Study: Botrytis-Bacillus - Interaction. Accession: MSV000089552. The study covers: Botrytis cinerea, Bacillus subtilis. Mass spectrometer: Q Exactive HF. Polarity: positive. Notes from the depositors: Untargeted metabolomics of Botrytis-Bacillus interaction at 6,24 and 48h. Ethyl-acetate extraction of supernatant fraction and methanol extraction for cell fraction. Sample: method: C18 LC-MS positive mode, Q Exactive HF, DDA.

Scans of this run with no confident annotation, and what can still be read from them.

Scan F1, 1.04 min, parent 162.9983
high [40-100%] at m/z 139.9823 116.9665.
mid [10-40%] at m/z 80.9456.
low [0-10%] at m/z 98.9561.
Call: Reads as inorganic or metal-containing ion. (p = 0.80)

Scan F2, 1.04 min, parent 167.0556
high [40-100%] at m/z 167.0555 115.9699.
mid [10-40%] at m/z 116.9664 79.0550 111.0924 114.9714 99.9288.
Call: Reads as inorganic or metal-containing ion. This scan alone may not settle the call. (p = 0.78)

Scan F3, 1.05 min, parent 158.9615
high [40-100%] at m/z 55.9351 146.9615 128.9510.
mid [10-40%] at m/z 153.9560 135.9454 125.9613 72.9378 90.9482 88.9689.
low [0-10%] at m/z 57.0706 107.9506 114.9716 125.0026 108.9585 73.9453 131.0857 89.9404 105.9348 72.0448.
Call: Reads as inorganic or metal-containing ion. (p = 0.80)

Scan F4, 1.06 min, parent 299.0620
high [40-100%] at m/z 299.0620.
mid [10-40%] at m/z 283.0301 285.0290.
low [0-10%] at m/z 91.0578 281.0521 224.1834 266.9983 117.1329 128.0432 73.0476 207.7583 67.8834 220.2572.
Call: Reads as metal adduct ion. (p = 0.52)

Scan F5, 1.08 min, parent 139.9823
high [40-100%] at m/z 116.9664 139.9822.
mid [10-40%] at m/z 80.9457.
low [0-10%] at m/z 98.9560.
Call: Reads as inorganic or metal-containing ion. (p = 0.65)

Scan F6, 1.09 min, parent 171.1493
high [40-100%] at m/z 89.0714 [C3H9N2O+ (loss of C6H10)] 72.0450 [C3H6NO+ (loss of C6H13N)] 171.1493 [C9H19N2O+ (precursor)].
mid [10-40%] at m/z 100.1125 [C6H14N+ (loss of C3H5NO)] 83.0861 [C6H11+ (loss of C3H8N2O)] 55.0550 [C4H7+ (loss of C5H12N2O)].
low [0-10%] at m/z 148.9763.
Call: Likely formula C9H18N2O ([M+H]+, ion C9H19N2O+). (p = 0.89).
Structure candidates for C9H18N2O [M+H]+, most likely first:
- 28% 3-Cyclohexyl-1,1-dimethylurea, CN(C)C(=O)NC1CCCCC1
- 72% other

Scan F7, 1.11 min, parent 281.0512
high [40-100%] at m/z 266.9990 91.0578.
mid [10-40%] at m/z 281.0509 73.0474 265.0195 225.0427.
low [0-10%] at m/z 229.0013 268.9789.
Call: Reads as siloxane background ion. (p = 0.95)

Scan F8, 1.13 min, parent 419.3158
high [40-100%] at m/z 71.0861 [C5H11+] 149.0236 [C8H5O3+] 57.0706 [C4H9+] 85.1016 [C6H13+].
low [0-10%] at m/z 303.3285 224.1953 92.1220.
Call: Likely formula C26H42O4 ([M+H]+, ion C26H43O4+). Likely class: Benzene and substituted derivatives. (p = 0.97).
Structure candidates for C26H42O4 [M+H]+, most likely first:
- 30% Diisononyl phthalate, CC(C)CCCCCCOC(=O)c1ccccc1C(=O)OCCCCCCC(C)C
- 5% Bis(3,5,5-trimethylhexyl) phthalate, CC(CCOC(=O)c1ccccc1C(=O)OCCC(C)CC(C)(C)C)CC(C)(C)C
- 3% bis(2,4-dimethylheptyl) benzene-1,2-dicarboxylate, CCCC(C)CC(C)COC(=O)c1ccccc1C(=O)OCC(C)CC(C)CCC
- 62% other

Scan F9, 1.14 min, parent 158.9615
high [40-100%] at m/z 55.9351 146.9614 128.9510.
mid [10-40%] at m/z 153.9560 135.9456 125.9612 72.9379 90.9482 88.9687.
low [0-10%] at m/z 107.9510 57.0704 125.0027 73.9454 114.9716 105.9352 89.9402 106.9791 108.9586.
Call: Reads as inorganic or metal-containing ion. (p = 0.80)

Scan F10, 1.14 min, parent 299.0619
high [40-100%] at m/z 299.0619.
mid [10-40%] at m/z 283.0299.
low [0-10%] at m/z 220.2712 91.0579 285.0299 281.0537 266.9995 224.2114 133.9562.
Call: Reads as metal adduct ion. (p = 0.52)

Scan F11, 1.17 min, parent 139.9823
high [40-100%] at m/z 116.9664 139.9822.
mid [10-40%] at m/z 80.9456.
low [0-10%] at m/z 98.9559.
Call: Reads as inorganic or metal-containing ion. (p = 0.80)

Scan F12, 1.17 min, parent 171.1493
high [40-100%] at m/z 89.0715 [C3H9N2O+ (loss of C6H10)] 72.0450 [C3H6NO+ (loss of C6H13N)] 171.1493 [C9H19N2O+ (precursor)].
mid [10-40%] at m/z 83.0861 [C6H11+ (loss of C3H8N2O)] 100.1125 [C6H14N+ (loss of C3H5NO)] 55.0550 [C4H7+ (loss of C5H12N2O)].
low [0-10%] at m/z 142.1466 148.9757.
Call: Likely formula C9H18N2O ([M+H]+, ion C9H19N2O+). (p = 0.89).
Structure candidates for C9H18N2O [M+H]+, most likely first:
- 28% 3-Cyclohexyl-1,1-dimethylurea, CN(C)C(=O)NC1CCCCC1
- 72% other

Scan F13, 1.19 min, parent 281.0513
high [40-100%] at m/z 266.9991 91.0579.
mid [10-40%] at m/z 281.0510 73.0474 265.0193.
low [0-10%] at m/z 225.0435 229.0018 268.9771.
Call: Reads as siloxane background ion. (p = 0.95)

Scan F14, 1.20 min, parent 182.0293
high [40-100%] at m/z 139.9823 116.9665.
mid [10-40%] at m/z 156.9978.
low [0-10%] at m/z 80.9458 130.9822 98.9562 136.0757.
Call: Reads as inorganic or metal-containing ion. (p = 0.80)

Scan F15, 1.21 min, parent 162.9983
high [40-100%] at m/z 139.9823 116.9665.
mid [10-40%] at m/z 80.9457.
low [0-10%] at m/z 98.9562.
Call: Reads as inorganic or metal-containing ion. (p = 0.80)

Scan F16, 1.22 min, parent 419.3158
high [40-100%] at m/z 71.0862 [C5H11+] 149.0234 [C8H5O3+] 57.0706 [C4H9+] 85.1017 [C6H13+].
low [0-10%] at m/z 303.3208 359.1977 213.9964 388.7785.
Call: Likely formula C26H42O4 ([M+H]+, ion C26H43O4+). (p = 0.97).
Structure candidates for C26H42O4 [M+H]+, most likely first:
- 30% Diisononyl phthalate, CC(C)CCCCCCOC(=O)c1ccccc1C(=O)OCCCCCCC(C)C
- 5% Bis(3,5,5-trimethylhexyl) phthalate, CC(CCOC(=O)c1ccccc1C(=O)OCCC(C)CC(C)(C)C)CC(C)(C)C
- 3% bis(2,4-dimethylheptyl) benzene-1,2-dicarboxylate, CCCC(C)CC(C)COC(=O)c1ccccc1C(=O)OCC(C)CC(C)CCC
- 62% other

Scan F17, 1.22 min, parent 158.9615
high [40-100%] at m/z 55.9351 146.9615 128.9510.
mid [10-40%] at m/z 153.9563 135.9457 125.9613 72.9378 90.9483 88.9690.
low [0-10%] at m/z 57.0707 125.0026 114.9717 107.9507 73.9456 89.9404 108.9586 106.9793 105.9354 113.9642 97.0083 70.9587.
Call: Reads as inorganic or metal-containing ion. (p = 0.80)

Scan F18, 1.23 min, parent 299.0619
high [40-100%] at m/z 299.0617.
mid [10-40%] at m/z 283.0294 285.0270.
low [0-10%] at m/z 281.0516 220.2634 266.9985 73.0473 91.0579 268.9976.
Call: Reads as metal adduct ion. (p = 0.52)

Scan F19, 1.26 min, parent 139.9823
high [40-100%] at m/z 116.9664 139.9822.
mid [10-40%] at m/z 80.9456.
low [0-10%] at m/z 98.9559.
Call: Reads as inorganic or metal-containing ion. (p = 0.80)
